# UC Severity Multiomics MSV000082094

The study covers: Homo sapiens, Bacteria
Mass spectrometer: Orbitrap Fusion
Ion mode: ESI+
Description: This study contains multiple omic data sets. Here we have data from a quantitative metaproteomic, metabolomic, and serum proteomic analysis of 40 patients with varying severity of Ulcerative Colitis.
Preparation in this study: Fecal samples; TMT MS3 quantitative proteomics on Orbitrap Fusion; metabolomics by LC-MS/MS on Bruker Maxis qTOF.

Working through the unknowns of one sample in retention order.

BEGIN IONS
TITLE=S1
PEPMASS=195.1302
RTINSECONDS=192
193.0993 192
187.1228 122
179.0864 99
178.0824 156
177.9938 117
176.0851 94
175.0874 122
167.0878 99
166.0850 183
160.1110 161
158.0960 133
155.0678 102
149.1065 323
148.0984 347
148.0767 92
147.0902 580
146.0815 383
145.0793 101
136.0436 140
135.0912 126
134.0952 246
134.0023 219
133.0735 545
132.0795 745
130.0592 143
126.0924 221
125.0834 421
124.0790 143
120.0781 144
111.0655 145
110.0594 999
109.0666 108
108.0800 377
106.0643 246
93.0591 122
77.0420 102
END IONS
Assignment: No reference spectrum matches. Formula: undetermined.

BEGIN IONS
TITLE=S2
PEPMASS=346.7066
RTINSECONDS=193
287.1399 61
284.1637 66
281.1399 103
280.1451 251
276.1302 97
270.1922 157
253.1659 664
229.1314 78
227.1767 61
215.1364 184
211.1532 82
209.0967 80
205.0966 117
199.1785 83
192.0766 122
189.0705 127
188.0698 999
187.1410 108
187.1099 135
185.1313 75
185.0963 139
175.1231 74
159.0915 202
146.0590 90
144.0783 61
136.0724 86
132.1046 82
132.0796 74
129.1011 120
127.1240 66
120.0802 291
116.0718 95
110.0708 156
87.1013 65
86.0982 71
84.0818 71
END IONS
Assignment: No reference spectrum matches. Formula: undetermined. Low-mass fragments fit 120.0802 C8H10N+, 84.0818 C5H10N+.

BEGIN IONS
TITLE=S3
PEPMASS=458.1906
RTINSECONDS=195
321.1036 231
318.1124 220
317.1104 999 C16H17N2O5+
304.0783 384 C15H14NO6+
303.0979 135 C15H15N2O5+
301.0848 63 C20H13O3+
300.1084 70 C13H18NO7+
299.0971 671 C13H17NO7+•
287.0650 50 C14H11N2O5+
286.0674 320 C10H12N3O7+
283.0788 44
281.0932 70
247.1140 38
215.1371 115 C10H19N2O3+
197.1277 47 C10H17N2O2+
189.1190 88
187.1037 53
185.1627 53
182.0776 50 C4H12N3O5+
182.0634 41
168.0608 60 C3H10N3O5+
159.0823 37
150.0533 51
147.0470 43
141.0683 42 C11H9+
140.0688 49
139.0948 56
138.0895 819
136.0377 36
129.1016 48 C6H13N2O+
124.0753 86 C7H10NO+
120.0808 67 C8H10N+
110.0712 44 C5H8N3+
108.0462 45
91.0582 43
84.0826 60
END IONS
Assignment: Best ion formula, uncertain: C23H28N3O7+.

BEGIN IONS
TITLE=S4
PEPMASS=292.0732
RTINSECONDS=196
227.0986 60
226.0960 409 C13H12N3O+ (loss of H2O2S)
198.0207 130 C8H8NO3S+ (piece *S(=O)(=O)c1ccc(NC(C)=O)cc1)
187.0889 24
186.0986 44
186.0763 25
185.0849 182
184.0861 783 C11H10N3+
183.0779 254 C11H9N3+•
180.0643 30
169.0718 40
168.0699 42
167.0604 129 C11H7N2+
162.0618 48
157.0035 36
156.0701 24
156.0120 59 C6H6NO2S+
150.0519 24
135.0638 36
134.0593 999 C8H8NO+ (piece *c1ccc(NC(C)=O)cc1)
130.0641 36
129.0662 24
116.0708 23
111.0536 23
110.0602 40
109.0456 27
108.0874 24
108.0443 641 C6H6NO+
106.0658 133 C7H8N+
103.0564 24
95.0610 281 C5H7N2+ (piece *Nc1ccccn1)
94.0530 254 C5H6N2+•
93.0568 80
93.0353 154
92.0497 217 C6H6N+
91.0590 26
END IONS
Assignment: Likely CC(=O)Nc1ccc(S(=O)(=O)Nc2ccccn2)cc1 (C13H13N3O3S, [M+H]+).
Structure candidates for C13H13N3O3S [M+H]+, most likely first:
  0.78 CC(=O)Nc1ccc(S(=O)(=O)Nc2ccccn2)cc1
  0.22 not listed

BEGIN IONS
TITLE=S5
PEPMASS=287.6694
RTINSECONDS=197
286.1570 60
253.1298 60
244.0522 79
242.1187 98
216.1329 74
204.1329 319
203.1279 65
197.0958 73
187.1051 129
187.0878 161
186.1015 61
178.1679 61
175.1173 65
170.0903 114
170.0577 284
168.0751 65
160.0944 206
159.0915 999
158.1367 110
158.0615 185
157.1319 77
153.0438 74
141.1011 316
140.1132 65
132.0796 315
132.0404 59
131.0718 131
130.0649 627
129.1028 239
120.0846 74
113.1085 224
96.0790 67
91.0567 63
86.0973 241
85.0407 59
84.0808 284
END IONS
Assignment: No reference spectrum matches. Formula: undetermined. Low-mass fragments fit 86.0973 C5H12N+, 85.0407 C3H5N2O+, 84.0808 C5H10N+.

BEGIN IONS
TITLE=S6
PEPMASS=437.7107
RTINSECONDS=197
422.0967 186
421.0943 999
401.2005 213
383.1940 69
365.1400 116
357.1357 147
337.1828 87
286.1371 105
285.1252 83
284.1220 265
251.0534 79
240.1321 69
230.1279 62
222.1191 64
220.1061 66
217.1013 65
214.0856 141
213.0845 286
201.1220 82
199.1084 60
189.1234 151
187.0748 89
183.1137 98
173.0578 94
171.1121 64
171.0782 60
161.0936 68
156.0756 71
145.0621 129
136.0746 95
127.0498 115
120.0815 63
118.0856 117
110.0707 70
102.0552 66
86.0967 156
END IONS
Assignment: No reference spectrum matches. Formula: undetermined. Low-mass fragments fit 120.0815 C8H10N+, 118.0856 C5H12NO2+, 102.0552 C4H8NO2+, 86.0967 C5H12N+.

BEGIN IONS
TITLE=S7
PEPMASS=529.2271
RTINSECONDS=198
526.2840 64
464.2247 64
411.2195 66
341.1488 84 C19H21N2O4+
298.1422 64 C18H20NO3+
295.1459 79 C23H19+
277.1192 113 C14H17N2O4+
267.1480 174 C17H19N2O+
250.1198 133
250.0629 124
249.1185 268 C8H17N4O5+
231.1199 74
229.1534 129 C11H21N2O3+
228.1340 156 C10H18N3O3+
224.1470 72
219.0873 83
218.0842 106 C15H10N2+•
217.0778 265
201.1302 98
200.1383 173 C9H18N3O2+
199.0696 64 C8H11N2O4+
191.1089 66
187.1043 150
186.1175 70
185.1612 124
169.0998 64 C13H13+
166.0894 87
157.0958 92 C7H13N2O2+
157.0634 70 C11H9O+
156.0773 75 C6H10N3O2+
136.0763 88 C8H10NO+
121.0844 80
120.0801 999 C8H10N+
110.0723 165
102.0543 81 C4H8NO2+
101.0700 66 C4H9N2O+
END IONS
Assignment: Likely formula C26H32N4O8 ([M+H]+, ion C26H33N4O8+). This scan alone may not settle the call.
Structure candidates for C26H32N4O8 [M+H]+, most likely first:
  0.17 NC(Cc1ccccc1)C(=O)NC(Cc1ccccc1)C(=O)NC(CCC(=O)O)C(=O)NC(CO)C(=O)O (in silico)
  0.83 not listed

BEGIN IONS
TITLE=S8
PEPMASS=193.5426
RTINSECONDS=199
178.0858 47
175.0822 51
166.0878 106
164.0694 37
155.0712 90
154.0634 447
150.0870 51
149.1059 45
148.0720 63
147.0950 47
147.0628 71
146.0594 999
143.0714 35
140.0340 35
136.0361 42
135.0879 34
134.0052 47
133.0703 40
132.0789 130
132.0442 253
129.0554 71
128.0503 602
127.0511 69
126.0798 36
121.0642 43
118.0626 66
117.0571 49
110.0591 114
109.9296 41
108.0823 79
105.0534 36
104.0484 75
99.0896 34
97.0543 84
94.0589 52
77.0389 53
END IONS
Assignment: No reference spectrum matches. Formula: undetermined.

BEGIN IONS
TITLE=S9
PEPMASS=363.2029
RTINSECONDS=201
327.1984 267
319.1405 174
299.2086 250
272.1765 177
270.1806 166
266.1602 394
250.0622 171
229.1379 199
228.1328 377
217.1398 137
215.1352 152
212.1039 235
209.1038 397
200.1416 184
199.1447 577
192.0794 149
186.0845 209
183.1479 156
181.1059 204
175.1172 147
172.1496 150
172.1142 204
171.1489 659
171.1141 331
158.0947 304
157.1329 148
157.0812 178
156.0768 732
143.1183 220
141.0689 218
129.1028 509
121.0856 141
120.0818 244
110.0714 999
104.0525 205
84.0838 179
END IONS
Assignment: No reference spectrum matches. Formula: undetermined. Low-mass fragments fit 143.1183 C7H15N2O+, 129.1028 C6H13N2O+, 121.0856 C5H13O3+.

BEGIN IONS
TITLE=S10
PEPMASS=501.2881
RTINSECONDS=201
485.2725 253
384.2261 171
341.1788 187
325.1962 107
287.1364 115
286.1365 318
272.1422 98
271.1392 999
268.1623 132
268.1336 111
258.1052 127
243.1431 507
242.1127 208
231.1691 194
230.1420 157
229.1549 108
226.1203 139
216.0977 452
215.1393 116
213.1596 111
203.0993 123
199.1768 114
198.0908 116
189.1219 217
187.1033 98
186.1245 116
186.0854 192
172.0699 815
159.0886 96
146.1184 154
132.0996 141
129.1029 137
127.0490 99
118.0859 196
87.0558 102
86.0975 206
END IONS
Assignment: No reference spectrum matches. Formula: undetermined. Low-mass fragments fit 172.0699 C6H10N3O3+, 146.1184 C7H16NO2+, 129.1029 C6H13N2O+, 118.0859 C5H12NO2+, 87.0558 C3H7N2O+.

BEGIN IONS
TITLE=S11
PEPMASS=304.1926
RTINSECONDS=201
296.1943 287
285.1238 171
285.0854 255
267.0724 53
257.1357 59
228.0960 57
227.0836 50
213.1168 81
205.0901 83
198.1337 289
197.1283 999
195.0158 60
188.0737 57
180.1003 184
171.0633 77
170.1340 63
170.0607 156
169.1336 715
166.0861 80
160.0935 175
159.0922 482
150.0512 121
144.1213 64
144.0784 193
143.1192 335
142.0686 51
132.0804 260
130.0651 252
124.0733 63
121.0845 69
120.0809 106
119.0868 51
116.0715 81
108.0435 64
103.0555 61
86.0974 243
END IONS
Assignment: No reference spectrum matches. Formula: undetermined. Low-mass fragments fit 132.0804 C9H10N+, 130.0651 C9H8N+, 121.0845 C5H13O3+, 120.0809 C8H10N+, 116.0715 C5H10NO2+, 86.0974 C5H12N+.

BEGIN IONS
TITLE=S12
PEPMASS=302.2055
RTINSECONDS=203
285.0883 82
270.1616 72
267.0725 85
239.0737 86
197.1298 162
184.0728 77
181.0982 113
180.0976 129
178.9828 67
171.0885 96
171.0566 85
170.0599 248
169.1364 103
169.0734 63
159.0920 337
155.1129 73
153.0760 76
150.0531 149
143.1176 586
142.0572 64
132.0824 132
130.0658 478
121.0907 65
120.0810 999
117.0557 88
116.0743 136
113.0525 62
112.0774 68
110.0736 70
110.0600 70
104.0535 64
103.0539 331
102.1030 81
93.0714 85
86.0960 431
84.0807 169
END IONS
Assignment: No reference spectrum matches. Candidate ion formulas, none certain: C14H28N3O4+ (score 0.28, explains 58%). Low-mass fragments fit 102.1030 C4H12N3+, 86.0960 C5H12N+, 84.0807 C5H10N+.

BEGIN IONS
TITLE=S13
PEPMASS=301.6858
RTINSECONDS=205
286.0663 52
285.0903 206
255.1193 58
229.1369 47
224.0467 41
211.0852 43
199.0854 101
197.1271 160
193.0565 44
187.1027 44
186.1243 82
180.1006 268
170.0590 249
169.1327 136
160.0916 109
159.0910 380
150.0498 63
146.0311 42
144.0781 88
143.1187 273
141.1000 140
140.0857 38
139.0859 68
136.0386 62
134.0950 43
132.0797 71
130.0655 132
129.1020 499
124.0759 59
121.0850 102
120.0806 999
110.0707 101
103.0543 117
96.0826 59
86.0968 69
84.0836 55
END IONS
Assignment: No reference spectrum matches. Formula: undetermined. Low-mass fragments fit 86.0968 C5H12N+.

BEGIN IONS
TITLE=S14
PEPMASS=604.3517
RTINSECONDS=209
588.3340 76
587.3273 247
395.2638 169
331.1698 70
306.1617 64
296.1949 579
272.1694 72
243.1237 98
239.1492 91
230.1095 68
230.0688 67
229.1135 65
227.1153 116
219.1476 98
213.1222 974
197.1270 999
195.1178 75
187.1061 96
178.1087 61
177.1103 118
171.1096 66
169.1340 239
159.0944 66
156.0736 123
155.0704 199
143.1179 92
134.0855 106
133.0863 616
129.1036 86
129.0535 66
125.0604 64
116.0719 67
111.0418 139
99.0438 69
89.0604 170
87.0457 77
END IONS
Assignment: Composition C26H54NO14+; not identified further. This scan alone may not settle the call. Some main peaks are unassigned, so the spectrum may be mixed.

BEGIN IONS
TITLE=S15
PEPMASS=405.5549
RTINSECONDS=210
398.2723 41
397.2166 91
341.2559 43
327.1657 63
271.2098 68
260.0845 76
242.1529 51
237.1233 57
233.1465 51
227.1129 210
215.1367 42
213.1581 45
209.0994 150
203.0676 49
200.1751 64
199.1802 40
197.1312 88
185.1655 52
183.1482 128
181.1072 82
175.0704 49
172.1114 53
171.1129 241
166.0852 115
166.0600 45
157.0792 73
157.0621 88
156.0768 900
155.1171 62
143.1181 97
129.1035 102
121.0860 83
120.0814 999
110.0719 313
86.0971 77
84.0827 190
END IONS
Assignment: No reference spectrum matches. Formula: undetermined. Low-mass fragments fit 172.1114 C12H14N+, 120.0814 C8H10N+, 86.0971 C5H12N+.

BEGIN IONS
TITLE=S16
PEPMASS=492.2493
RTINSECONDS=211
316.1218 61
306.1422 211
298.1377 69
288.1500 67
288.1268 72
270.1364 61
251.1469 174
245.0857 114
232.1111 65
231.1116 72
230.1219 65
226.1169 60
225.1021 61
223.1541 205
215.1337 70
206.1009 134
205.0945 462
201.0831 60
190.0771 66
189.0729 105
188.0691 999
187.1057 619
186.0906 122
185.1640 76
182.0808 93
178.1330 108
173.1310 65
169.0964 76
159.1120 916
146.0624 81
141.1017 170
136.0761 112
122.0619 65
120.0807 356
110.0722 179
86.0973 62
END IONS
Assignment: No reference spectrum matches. Formula: undetermined. Low-mass fragments fit 136.0761 C8H10NO+, 120.0807 C8H10N+, 86.0973 C5H12N+.
